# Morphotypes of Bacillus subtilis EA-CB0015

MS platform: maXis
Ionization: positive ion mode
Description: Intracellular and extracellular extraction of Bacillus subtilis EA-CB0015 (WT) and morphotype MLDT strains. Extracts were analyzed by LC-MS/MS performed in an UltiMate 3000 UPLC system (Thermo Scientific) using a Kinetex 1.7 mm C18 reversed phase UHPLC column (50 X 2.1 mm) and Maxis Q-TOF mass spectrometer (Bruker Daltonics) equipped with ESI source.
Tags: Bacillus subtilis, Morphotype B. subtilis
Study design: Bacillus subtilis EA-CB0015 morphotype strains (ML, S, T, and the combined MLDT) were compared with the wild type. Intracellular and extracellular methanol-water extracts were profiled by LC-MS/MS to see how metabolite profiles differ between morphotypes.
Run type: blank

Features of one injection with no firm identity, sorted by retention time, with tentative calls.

{"id": "F1", "parentMz": 700.4893, "rtS": 504, "mz": [164.0093, 537.4922, 559.4687, 120.9682, 538.4859, 560.4713, 700.4954, 524.4751, 109.1039, 657.4656, 95.0863, 239.2392, 111.1208, 240.2376], "intensity": [100, 56, 37, 34, 22, 22, 14, 14, 13, 13, 10, 10, 8, 8], "annotation": ["C2H8NNaO4P+", "C34H65O4+", "C34H64NaO4+", "C2H2O4P+", "", "", "C36H72NNaO8P+ precursor", "", "", "", "C7H11+", "C16H31O+", "", ""]}
Interpretation: Likely the lipid PE 31:0 (C36H72NO8P, [M+Na]+).

{"id": "F2", "parentMz": 667.4561, "rtS": 507, "mz": [495.4424, 211.2062, 523.4667, 285.2398, 622.0311, 109.1060, 496.4406, 137.1315, 212.2157, 193.1936, 524.4767, 497.4603, 155.0138, 151.1452], "intensity": [100, 42, 34, 29, 28, 19, 18, 16, 13, 13, 11, 10, 10, 7], "annotation": ["C31H59O4+", "C14H27O+", "", "", "", "", "", "C10H17+", "", "", "", "C31H61O4+", "", ""]}
Interpretation: Ion formula probably C34H68O10P+.

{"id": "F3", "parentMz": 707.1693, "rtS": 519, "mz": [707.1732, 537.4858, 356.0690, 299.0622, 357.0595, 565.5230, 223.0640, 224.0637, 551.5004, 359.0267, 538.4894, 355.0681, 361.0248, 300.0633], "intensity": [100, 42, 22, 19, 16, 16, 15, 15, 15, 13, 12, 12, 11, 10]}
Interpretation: Likely siloxane background ion. This scan alone may not settle the call.

{"id": "F4", "parentMz": 737.5312, "rtS": 522, "mz": [565.5187, 551.4966, 566.5287, 109.1055, 198.9739, 567.5135, 197.1917, 137.1327, 97.1049, 552.4974, 123.1206, 95.0889, 299.2554, 225.2149], "intensity": [100, 56, 37, 36, 17, 16, 15, 14, 14, 13, 12, 12, 11, 9], "annotation": ["C36H69O4+", "", "", "", "", "", "C13H25O+", "C10H17+", "", "", "", "", "", ""]}
Interpretation: Ion formula probably C39H78O10P+.

{"id": "F5", "parentMz": 714.5026, "rtS": 523, "mz": [195.0046, 523.4763, 537.4877, 524.4728, 538.4869, 559.4713, 657.4537, 120.9691, 109.1069, 211.2029, 560.4741, 658.4559, 355.2811, 225.2205], "intensity": [100, 26, 17, 15, 12, 8, 7, 6, 6, 5, 5, 5, 4, 4], "annotation": ["", "", "", "", "", "", "C34H67NaO8P+ loss of C3H7N", "C2H2O4P+", "", "", "", "", "C19H40NaO4+", ""]}
Interpretation: Likely the lipid PE 32:0 (C37H74NO8P, [M+Na]+). Another ion of the same compound would help confirm this.

{"id": "F6", "parentMz": 717.4702, "rtS": 536, "mz": [195.0031, 523.4716, 537.4814, 196.0045, 109.1067, 178.0318, 717.4730, 559.4674, 313.2689, 657.4531, 239.2321, 364.2838, 539.4885, 176.9933], "intensity": [100, 13, 12, 8, 7, 5, 4, 4, 4, 4, 3, 3, 3, 3], "annotation": ["C3H9NaO6P+", "", "", "", "", "", "C36H71NaO10P+ precursor", "", "", "", "", "", "", ""]}
Interpretation: Ion formula probably C36H71NaO10P+. Class: Glycerophospholipids.

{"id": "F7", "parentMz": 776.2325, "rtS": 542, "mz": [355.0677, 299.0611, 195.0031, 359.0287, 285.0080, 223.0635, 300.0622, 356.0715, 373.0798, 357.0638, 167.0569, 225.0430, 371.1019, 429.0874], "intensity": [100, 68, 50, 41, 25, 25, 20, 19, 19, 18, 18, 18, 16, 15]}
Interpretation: Likely siloxane background ion.

{"id": "F8", "parentMz": 740.5410, "rtS": 548, "mz": [551.5034, 565.5151, 552.5114, 195.0028, 566.5179, 151.1488, 299.0579, 95.0859, 239.2347, 523.4781, 299.2574, 239.0897, 198.9732, 167.0575], "intensity": [100, 81, 54, 47, 41, 18, 17, 14, 14, 13, 10, 10, 10, 10], "annotation": ["C35H67O4+", "", "", "", "C35H68NO4+", "C11H19+", "", "C7H11+", "", "", "C18H35O3+", "", "", ""]}
Interpretation: Ion formula probably C38H79NO10P+. Class: Glycerophospholipids.

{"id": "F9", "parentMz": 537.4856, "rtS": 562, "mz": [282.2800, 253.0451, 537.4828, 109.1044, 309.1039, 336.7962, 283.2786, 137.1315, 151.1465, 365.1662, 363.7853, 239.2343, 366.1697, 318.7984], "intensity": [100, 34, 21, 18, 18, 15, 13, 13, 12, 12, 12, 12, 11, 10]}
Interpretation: Ion formula probably C34H65O4+. Some main peaks are unassigned, so the spectrum may be mixed.

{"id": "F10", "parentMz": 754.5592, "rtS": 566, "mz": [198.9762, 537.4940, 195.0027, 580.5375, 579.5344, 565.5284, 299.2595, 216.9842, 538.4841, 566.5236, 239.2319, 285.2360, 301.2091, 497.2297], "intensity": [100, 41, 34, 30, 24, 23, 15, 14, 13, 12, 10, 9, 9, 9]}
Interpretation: Ion formula probably C39H81NO10P+.

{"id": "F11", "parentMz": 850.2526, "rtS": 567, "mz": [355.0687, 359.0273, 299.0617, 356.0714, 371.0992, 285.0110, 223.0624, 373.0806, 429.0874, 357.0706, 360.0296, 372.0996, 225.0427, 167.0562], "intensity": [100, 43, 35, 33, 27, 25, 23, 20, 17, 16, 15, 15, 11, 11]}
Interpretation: Likely siloxane background ion.

{"id": "F12", "parentMz": 714.5055, "rtS": 569, "mz": [195.0058, 164.0066, 120.9693, 551.4996, 538.4930, 537.4737, 523.4709, 573.4834, 401.1956, 574.4650, 524.4684, 109.1050, 539.4930, 671.4598], "intensity": [100, 46, 45, 44, 20, 18, 16, 15, 15, 14, 13, 11, 10, 10], "annotation": ["", "", "C2H2O4P+", "", "", "", "", "C35H66NaO4+", "", "", "", "", "", "C35H69NaO8P+ loss of C2H5N"]}
Interpretation: A weak lead: PE 32:0, C37H74NO8P, [M+Na]+.

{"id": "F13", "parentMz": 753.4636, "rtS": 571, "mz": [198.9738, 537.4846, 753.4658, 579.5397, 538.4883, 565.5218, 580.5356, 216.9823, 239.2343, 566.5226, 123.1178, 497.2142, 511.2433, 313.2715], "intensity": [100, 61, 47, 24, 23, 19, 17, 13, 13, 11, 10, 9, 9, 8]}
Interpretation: Small ions: 123.1178 C9H15+.

{"id": "F14", "parentMz": 681.4712, "rtS": 575, "mz": [509.4531, 510.4628, 211.2048, 537.4944, 511.4504, 285.2369, 109.1010, 423.1794, 538.4766, 225.2271, 123.1213, 565.5146, 95.0926, 523.4713], "intensity": [100, 44, 27, 12, 10, 10, 8, 7, 7, 7, 7, 7, 7, 7], "annotation": ["", "", "C14H27O+", "", "", "", "C8H13+", "", "", "", "", "", "", "C33H63O4+"]}
Interpretation: C35H70O10P+; most likely C35H69O10P as [M+H]+. No structure assigned.

{"id": "F15", "parentMz": 709.5027, "rtS": 581, "mz": [537.4868, 538.4903, 299.2590, 123.1198, 313.2759, 539.4943, 195.0062, 551.3360, 225.2211, 495.2653, 109.1050, 551.5052, 95.0884, 138.1416], "intensity": [100, 37, 16, 14, 13, 12, 10, 10, 8, 8, 7, 7, 6, 6], "annotation": ["C34H65O4+", "", "C18H35O3+", "", "C19H37O3+", "", "C5H8O6P+", "C27H52O9P+", "C15H29O+", "", "", "C35H67O4+", "", ""]}
Interpretation: C37H74O10P+; most likely C37H73O10P as [M+H]+. No structure assigned.
